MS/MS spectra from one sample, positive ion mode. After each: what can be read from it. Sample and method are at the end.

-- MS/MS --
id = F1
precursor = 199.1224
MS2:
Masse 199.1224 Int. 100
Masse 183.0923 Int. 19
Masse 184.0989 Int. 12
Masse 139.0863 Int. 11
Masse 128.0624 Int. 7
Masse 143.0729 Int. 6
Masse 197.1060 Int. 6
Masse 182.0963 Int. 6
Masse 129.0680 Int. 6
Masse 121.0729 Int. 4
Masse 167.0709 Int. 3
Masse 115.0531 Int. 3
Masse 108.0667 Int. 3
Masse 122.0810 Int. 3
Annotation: Composition C13H15N2+; not identified further. This scan alone may not settle the call. Eluted at 7.1 min.

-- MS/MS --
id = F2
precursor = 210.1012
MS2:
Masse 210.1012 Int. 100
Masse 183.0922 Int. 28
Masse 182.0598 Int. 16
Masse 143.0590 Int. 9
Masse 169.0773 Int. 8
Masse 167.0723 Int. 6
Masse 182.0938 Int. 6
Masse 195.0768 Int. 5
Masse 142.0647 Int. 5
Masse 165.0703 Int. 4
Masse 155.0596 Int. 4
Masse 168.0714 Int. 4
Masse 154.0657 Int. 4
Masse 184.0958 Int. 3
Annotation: Probably not a sample metabolite as such: calcium adduct ion, CaC7H19N2ONa+. Confidence 0.52. Eluted at 6.9 min.

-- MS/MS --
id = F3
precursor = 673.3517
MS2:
Masse 673.3519 Int. 100 precursor
Masse 545.2947 Int. 26 C28H41N4O7+ (C3H9N2NaO2 lost)
Masse 628.3297 Int. 13 C30H47N5NaO8+ (CH3NO lost)
Masse 462.2309 Int. 8
Masse 656.3249 Int. 8 C31H47N5NaO9+ (NH3 lost)
Masse 546.2950 Int. 7
Masse 402.2336 Int. 6
Masse 629.3398 Int. 4
Masse 448.2406 Int. 3
Masse 266.1107 Int. 3 C10H17N3NaO4+
Masse 657.3266 Int. 3
Masse 334.1721 Int. 2
Masse 417.2091 Int. 2
Masse 527.2863 Int. 2
Annotation: Ion C31H50N6NaO9+, likely [M+Na]+ of C31H50N6O9; structure open. Confidence 0.78. Eluted at 6.9 min.

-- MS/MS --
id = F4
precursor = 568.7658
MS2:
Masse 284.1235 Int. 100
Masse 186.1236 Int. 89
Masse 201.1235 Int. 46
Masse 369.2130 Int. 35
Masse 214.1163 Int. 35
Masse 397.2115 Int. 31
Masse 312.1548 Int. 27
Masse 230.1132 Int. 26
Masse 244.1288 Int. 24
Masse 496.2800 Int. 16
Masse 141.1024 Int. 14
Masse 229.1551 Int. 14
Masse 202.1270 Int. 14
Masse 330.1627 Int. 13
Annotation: Unknown. Eluted at 7.1 min.

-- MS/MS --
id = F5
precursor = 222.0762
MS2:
Masse 176.0700 Int. 100 C10H10NO2+ (CH2O2 lost)
Masse 222.0759 Int. 86 precursor
Masse 131.0730 Int. 38 C9H9N+•
Masse 204.0666 Int. 25
Masse 105.0700 Int. 24 C8H9+ (C3H3NO4 lost)
Masse 194.0819 Int. 24
Masse 132.0787 Int. 22
Masse 130.0634 Int. 16
Masse 117.0568 Int. 16 C8H7N+•
Masse 158.0607 Int. 15
Masse 103.0538 Int. 14 C8H7+ (C3H5NO4 lost)
Masse 148.0769 Int. 13
Masse 177.0756 Int. 13
Masse 149.0586 Int. 8 C9H9O2+ (C2H3NO2 lost)
Annotation: Ion formula probably C11H12NO4+. The call may need more than this one scan. Confidence 0.64. Eluted at 7.1 min.

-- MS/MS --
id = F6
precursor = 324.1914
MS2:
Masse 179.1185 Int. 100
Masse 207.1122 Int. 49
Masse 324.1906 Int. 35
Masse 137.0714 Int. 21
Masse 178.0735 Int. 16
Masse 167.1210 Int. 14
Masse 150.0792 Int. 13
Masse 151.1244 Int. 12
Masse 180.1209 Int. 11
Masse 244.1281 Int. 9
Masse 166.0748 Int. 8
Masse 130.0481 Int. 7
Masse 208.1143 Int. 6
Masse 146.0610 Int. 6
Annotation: Composition C16H26N3O4+; not identified further. This scan alone may not settle the call. Eluted at 6.9 min.

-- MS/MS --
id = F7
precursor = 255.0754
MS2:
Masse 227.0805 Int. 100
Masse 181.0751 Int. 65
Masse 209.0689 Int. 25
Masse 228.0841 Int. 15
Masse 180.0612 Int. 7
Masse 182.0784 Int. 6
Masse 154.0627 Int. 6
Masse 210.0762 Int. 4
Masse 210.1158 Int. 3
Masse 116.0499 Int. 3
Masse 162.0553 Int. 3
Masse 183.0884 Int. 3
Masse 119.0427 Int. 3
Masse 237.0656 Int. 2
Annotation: Mass differences fit CO to 227.0805, CH2O2 to 209.0689, C2H2O3 to 181.0751. Formula candidates: C14H11N2O3+ (score 0.78, explains 44%). The first would be C14H10N2O3 as [M+H]+. If C14H11N2O3+: main product ions: 227.0805 C13H11N2O2+, 181.0751 C12H9N2+. Eluted at 7.0 min.

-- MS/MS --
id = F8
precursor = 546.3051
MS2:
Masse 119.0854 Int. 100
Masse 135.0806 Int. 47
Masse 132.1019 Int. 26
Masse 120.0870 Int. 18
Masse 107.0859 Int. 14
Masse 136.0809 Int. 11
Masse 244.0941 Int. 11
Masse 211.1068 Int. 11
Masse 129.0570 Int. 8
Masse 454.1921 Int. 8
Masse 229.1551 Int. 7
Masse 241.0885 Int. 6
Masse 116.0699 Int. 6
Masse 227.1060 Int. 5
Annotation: Fragments with one fitting formula: 132.1019 C6H14NO2+, 119.0854 C9H11+, 116.0699 C5H10NO2+. Eluted at 7.6 min.

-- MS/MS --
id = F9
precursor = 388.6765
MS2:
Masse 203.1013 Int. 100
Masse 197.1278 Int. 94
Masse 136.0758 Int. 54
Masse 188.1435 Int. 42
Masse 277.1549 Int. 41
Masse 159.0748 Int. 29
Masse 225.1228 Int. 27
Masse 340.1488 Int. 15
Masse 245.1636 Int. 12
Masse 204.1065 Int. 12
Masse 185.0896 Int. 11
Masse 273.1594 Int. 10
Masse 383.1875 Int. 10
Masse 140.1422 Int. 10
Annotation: Fragments with one fitting formula: 140.1422 C9H18N+, 136.0758 C8H10NO+. Eluted at 6.9 min.

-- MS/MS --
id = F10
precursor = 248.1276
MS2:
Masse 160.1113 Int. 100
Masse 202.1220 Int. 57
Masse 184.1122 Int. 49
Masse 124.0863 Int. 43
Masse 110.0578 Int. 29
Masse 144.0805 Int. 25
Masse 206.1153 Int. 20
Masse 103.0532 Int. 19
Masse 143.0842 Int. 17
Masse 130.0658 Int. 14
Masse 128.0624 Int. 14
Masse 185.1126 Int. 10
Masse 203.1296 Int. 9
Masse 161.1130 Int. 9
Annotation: Mass differences fit C2H2O to 206.1153, CH2O2 to 202.1220, CH2O2 + H2O to 184.1122. Fragments with one fitting formula: 160.1113 C11H14N+, 144.0805 C10H10N+, 143.0842 C11H11+, 124.0863 C6H10N3+, 103.0532 C8H7+. Eluted at 7.8 min.

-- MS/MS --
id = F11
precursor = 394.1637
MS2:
Masse 304.1316 Int. 100 C20H18NO2+ (C3H6O3 lost)
Masse 334.1409 Int. 54 C21H20NO3+ (C2H4O2 lost)
Masse 258.1275 Int. 47 C19H16N+ (C4H8O5 lost)
Masse 292.1320 Int. 46 C19H18NO2+ (C4H6O3 lost)
Masse 156.0792 Int. 46 C11H10N+
Masse 316.1327 Int. 40 C21H18NO2+ (C2H6O3 lost)
Masse 168.0805 Int. 39 C12H10N+
Masse 155.0714 Int. 39 C11H9N+•
Masse 288.1361 Int. 34 C20H18NO+ (C3H6O4 lost)
Masse 185.0849 Int. 28
Masse 260.1412 Int. 28 C19H18N+ (C4H6O5 lost)
Masse 330.1472 Int. 28 C22H20NO2+ (CH2O2 + H2O lost)
Masse 305.1359 Int. 25
Masse 246.1255 Int. 22 C18H16N+ (C5H8O5 lost)
Annotation: Ion formula probably C23H24NO5+. Confidence 0.79. Eluted at 7.9 min.

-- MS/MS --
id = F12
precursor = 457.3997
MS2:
Masse 457.3990 Int. 100 precursor
Masse 398.3265 Int. 48 C23H44NO4+ (C3H9N lost)
Masse 116.0695 Int. 42 C5H10NO2+
Masse 158.0797 Int. 33 C7H12NO3+
Masse 380.3133 Int. 25 C23H42NO3+ (C3H11NO lost)
Masse 399.3282 Int. 11
Masse 112.0736 Int. 6
Masse 381.3189 Int. 6
Masse 117.0711 Int. 4
Masse 114.0525 Int. 4
Masse 111.1159 Int. 4 C8H15+
Masse 282.2743 Int. 4
Masse 97.1008 Int. 4 C7H13+
Masse 245.1127 Int. 3
Annotation: Composition C26H53N2O4+; not identified further. This scan alone may not settle the call. Confidence 0.97. Eluted at 7.2 min.

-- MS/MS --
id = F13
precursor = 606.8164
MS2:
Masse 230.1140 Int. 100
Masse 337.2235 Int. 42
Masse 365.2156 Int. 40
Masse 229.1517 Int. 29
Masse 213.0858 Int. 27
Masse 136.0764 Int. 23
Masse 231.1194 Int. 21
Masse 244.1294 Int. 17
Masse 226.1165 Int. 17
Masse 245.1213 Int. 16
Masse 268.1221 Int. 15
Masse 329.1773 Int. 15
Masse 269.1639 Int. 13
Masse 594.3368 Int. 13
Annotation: Unassigned. Eluted at 7.2 min.

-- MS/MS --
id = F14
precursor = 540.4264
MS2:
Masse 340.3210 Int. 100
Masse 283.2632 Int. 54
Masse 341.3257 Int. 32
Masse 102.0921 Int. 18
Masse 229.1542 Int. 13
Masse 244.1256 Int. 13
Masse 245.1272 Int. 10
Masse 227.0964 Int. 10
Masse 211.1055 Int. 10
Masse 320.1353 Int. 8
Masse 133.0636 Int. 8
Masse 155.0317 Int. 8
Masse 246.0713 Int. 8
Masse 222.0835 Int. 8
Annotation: Ion formula probably C31H58NO6+. This scan alone may not settle the call. Eluted at 8.0 min.

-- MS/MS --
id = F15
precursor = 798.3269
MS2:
Masse 798.3281 Int. 100 precursor
Masse 459.1829 Int. 43
Masse 437.1906 Int. 25
Masse 574.2130 Int. 16
Masse 583.3200 Int. 9
Masse 460.1881 Int. 9
Masse 295.1636 Int. 8
Masse 438.2019 Int. 8
Masse 229.1566 Int. 7
Masse 215.1361 Int. 7 C8H20N2NaO3+
Masse 556.1940 Int. 7
Masse 382.1606 Int. 6
Masse 245.1096 Int. 6 C8H18N2NaO5+
Masse 711.2968 Int. 6 C34H43N6O11+ (CH6NNaO2 lost)
Annotation: Ion C35H49N7NaO13+, likely [M+Na]+ of C35H49N7O13; structure open. Another ion of the same compound would help confirm this. Confidence 0.85. Eluted at 7.6 min.

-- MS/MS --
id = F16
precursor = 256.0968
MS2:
Masse 182.0958 Int. 100 C13H12N+ (C2H2O3 lost)
Masse 210.0904 Int. 26 C14H12NO+ (CH2O2 lost)
Masse 180.0806 Int. 23 C13H10N+ (C2H4O3 lost)
Masse 228.1031 Int. 21
Masse 165.0692 Int. 21 C13H9+ (C2H5NO3 lost)
Masse 167.0718 Int. 17 C12H9N+•
Masse 183.0992 Int. 15
Masse 115.0541 Int. 8 C9H7+ (C6H7NO3 lost)
Masse 181.0861 Int. 8
Masse 166.0725 Int. 7
Masse 192.0704 Int. 4
Masse 200.1087 Int. 3
Masse 141.0693 Int. 3
Masse 229.1040 Int. 3
Annotation: [M+H]+ of C15H13NO3; best candidate, uncertain: O=Cc1ccc2n1C(Cc1ccccc1)C(=O)OC2. Confidence 0.62. Eluted at 6.9 min.
Chance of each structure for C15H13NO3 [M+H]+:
0.62 O=Cc1ccc2n1C(Cc1ccccc1)C(=O)OC2
0.04 O=C(O)Cc1cc2c([nH]1)C(=O)c1ccccc1CC2
0.34 none of these

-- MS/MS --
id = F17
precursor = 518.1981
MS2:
Masse 214.1058 Int. 100 C10H16NO4+
Masse 102.0543 Int. 65 C4H8NO2+
Masse 148.0589 Int. 46 C5H10NO4+
Masse 241.0795 Int. 43
Masse 196.0971 Int. 39
Masse 130.0488 Int. 29 C5H8NO3+
Masse 259.0905 Int. 25 C10H15N2O6+
Masse 215.1129 Int. 18
Masse 168.1001 Int. 18 C9H14NO2+
Masse 215.1366 Int. 12
Masse 213.0874 Int. 11
Masse 242.1005 Int. 11 C11H16NO5+
Masse 371.1352 Int. 9
Masse 319.1288 Int. 8 C16H19N2O5+ (C5H13NO7 lost)
Annotation: Ion formula probably C21H32N3O12+. Confidence 0.72. Eluted at 7.3 min.
Chance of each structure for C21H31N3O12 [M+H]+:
0.05 CCC(C)C(NC(=O)C(=O)CCC(=O)O)C(=O)NC(CCC(=O)O)C(=O)NC(CCC(=O)O)C(=O)O (in silico)
0.05 CC(C)CC(NC(=O)C(=O)CCC(=O)O)C(=O)NC(CCC(=O)O)C(=O)NC(CCC(=O)O)C(=O)O (in silico)
0.90 none of these

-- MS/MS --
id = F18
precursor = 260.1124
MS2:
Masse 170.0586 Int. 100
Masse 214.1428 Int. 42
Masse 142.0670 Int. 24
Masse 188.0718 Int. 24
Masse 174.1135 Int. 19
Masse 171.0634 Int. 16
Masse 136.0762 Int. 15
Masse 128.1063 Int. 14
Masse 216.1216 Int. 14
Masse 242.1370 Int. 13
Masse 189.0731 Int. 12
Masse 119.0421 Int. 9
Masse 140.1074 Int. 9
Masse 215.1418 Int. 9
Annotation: Ion formula probably C11H18NO6+. Eluted at 7.4 min.

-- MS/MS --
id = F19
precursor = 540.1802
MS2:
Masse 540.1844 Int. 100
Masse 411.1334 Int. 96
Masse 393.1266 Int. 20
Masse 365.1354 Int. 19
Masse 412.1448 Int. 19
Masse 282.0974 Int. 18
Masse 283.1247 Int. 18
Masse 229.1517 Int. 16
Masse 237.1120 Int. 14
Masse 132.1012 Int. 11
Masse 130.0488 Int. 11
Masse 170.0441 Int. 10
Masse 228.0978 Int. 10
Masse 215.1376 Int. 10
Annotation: Fragments with one fitting formula: 132.1012 C6H14NO2+, 130.0488 C5H8NO3+. Eluted at 7.3 min.

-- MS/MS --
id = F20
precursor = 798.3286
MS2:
Masse 798.3286 Int. 100 precursor
Masse 459.1850 Int. 67
Masse 574.2062 Int. 16
Masse 460.1892 Int. 15
Masse 230.1126 Int. 8 C9H16N3O4+
Masse 372.1517 Int. 7
Masse 711.3035 Int. 6
Masse 244.1314 Int. 6 C15H18NO2+
Masse 229.1539 Int. 6 C11H21N2O3+
Masse 461.1906 Int. 5
Masse 575.2145 Int. 5
Masse 441.1738 Int. 4
Masse 528.2045 Int. 4
Masse 245.1100 Int. 4
Annotation: Ion C35H49N7NaO13+, likely [M+Na]+ of C35H49N7O13; structure open. Another ion of the same compound would help confirm this. Confidence 0.86. Eluted at 7.0 min.

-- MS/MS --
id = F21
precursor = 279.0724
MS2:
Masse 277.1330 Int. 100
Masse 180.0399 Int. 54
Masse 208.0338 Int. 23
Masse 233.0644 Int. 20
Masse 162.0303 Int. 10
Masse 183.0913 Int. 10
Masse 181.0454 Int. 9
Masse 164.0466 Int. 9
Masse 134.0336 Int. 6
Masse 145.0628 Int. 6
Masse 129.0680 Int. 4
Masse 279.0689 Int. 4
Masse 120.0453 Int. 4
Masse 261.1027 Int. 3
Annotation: Ion formula probably C11H11N4O5+. This scan alone may not settle the call. Eluted at 7.5 min.

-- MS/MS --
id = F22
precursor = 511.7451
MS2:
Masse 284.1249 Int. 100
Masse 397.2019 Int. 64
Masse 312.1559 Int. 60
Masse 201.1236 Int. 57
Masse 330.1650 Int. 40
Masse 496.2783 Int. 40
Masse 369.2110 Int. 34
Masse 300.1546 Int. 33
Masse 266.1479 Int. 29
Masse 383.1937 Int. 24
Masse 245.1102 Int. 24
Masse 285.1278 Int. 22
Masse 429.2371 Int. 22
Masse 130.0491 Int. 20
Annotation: Fragments with one fitting formula: 130.0491 C5H8NO3+. Eluted at 7.0 min.

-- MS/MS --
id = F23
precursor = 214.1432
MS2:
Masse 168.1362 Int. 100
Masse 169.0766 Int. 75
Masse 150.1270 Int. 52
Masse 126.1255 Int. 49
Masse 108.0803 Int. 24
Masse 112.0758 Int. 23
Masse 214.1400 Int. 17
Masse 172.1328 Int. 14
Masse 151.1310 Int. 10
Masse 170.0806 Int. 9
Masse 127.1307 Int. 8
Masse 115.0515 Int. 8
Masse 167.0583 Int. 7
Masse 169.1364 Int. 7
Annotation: Ion formula probably C11H20NO3+. The call may need more than this one scan. Eluted at 7.2 min.

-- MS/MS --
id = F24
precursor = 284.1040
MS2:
Masse 185.0704 Int. 100 C11H9N2O+ (C4H5NO2 lost)
Masse 167.0616 Int. 49
Masse 213.0641 Int. 33 C12H9N2O2+ (C3H5NO lost)
Masse 238.0966 Int. 29 C14H12N3O+ (CH2O2 lost)
Masse 186.0731 Int. 21
Masse 140.0492 Int. 6 C10H6N+ (C5H8N2O3 lost)
Masse 117.0711 Int. 5
Masse 190.1207 Int. 5
Masse 166.0539 Int. 5
Masse 214.0714 Int. 5
Masse 168.1009 Int. 4
Masse 239.1206 Int. 4
Masse 95.0501 Int. 4
Masse 259.1416 Int. 4
Annotation: Ion formula probably C15H14N3O3+. This scan alone may not settle the call. Confidence 0.62. Eluted at 8.2 min.

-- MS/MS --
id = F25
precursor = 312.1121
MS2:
Masse 185.0705 Int. 100 C11H9N2O+ (C9H5N lost)
Masse 167.0594 Int. 37 C11H7N2+ (C9H7NO lost)
Masse 265.1548 Int. 23
Masse 168.0634 Int. 12
Masse 186.0750 Int. 10
Masse 178.1236 Int. 9
Masse 179.0826 Int. 9
Masse 213.0640 Int. 9
Masse 312.1125 Int. 8 precursor
Masse 152.0690 Int. 7
Masse 221.1635 Int. 7
Masse 182.0388 Int. 6
Masse 224.1286 Int. 6
Masse 176.1042 Int. 6
Annotation: Ion C20H14N3O+, likely [M+H]+ of C20H13N3O; structure open. This scan alone may not settle the call. Confidence 0.92. Eluted at 8.2 min.
Chance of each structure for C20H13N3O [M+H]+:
0.14 (1H-Indol-3-yl)(9H-pyrido[3,4-b]indol-1-yl)methanone, O=C(c1c[nH]c2ccccc12)c1nccc2c1[nH]c1ccccc12
0.09 Marinoquinoline F, O=C(c1c[nH]c2ccccc12)c1nc2ccccc2c2cc[nH]c12
0.77 none of these

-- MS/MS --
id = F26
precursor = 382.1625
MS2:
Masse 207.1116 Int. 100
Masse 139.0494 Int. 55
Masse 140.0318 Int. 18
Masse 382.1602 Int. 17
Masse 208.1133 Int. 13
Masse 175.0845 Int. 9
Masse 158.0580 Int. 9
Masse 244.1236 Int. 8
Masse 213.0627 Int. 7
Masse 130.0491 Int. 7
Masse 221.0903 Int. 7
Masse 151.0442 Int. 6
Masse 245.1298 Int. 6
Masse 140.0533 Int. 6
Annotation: Composition C20H25NNaO5+; not identified further. Another ion of the same compound would help confirm this. Eluted at 7.4 min.

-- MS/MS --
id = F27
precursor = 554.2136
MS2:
Masse 245.1143 Int. 100 C13H15N3O2+•
Masse 136.0740 Int. 40
Masse 244.1272 Int. 25
Masse 227.1020 Int. 19 C10H15N2O4+
Masse 203.1036 Int. 18 C11H13N3O+•
Masse 229.1563 Int. 17 C14H19N3+•
Masse 230.1175 Int. 14 C14H16NO2+
Masse 120.0795 Int. 13 C8H10N+
Masse 173.1301 Int. 13
Masse 183.1142 Int. 12
Masse 215.1376 Int. 12 C10H19N2O3+
Masse 147.0775 Int. 11 C8H9N3+•
Masse 280.1409 Int. 10 C14H20N2O4+•
Masse 239.1371 Int. 10 C12H19N2O3+
Annotation: Ion formula probably C29H36N3O4S2+. Confidence 0.57. Eluted at 7.1 min.
Chance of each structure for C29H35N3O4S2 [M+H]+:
0.13 CC(C)(C)OC(=O)CC1CCC(c2ccc(C(=O)Nc3nnc(CS(=O)Cc4ccccc4)s3)cc2)CC1
0.03 CS(=O)C(c1ccccc1)c1nnc(NC(=O)c2ccc(C3CCC(CC(=O)OC(C)(C)C)CC3)cc2)s1
0.84 none of these

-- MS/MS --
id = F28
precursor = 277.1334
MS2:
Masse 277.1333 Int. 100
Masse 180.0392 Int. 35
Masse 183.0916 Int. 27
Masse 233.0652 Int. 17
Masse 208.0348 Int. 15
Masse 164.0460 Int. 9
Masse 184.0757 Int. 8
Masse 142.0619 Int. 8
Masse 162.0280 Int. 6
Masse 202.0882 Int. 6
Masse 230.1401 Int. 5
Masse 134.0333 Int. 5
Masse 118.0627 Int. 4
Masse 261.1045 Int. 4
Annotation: Ion formula probably C18H17N2O+. This scan alone may not settle the call. Eluted at 7.5 min.

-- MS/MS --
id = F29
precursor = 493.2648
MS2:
Masse 223.1429 Int. 100 C12H19N2O2+
Masse 194.1160 Int. 67 C11H16NO2+
Masse 279.1338 Int. 37 C14H19N2O4+
Masse 269.1476 Int. 23 C13H21N2O4+
Masse 224.1444 Int. 14
Masse 280.1369 Int. 8
Masse 215.1379 Int. 8 C10H19N2O3+
Masse 251.1367 Int. 7
Masse 195.1203 Int. 6
Masse 263.1325 Int. 3
Masse 376.1861 Int. 3
Masse 217.0841 Int. 3
Masse 348.1891 Int. 3
Masse 130.0485 Int. 3
Annotation: Ion C24H37N4O7+, likely [M+H]+ of C24H36N4O7; structure open. Confidence 0.83. Eluted at 7.2 min.

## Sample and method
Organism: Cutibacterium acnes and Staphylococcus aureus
Mass spectrometer: maXis
Study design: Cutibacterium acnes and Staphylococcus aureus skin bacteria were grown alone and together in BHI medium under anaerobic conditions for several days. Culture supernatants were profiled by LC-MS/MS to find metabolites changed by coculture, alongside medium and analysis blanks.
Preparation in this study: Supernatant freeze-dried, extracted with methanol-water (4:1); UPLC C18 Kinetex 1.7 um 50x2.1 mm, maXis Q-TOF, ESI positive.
Sample: time: day 8; strain: KPA171202 and JE2; extract: methanol-water (4:1); medium: BHI broth, anaerobic; treatment: coculture; material: culture supernatant
Dataset: C.acnes and S.aureus BHI coculture
MassIVE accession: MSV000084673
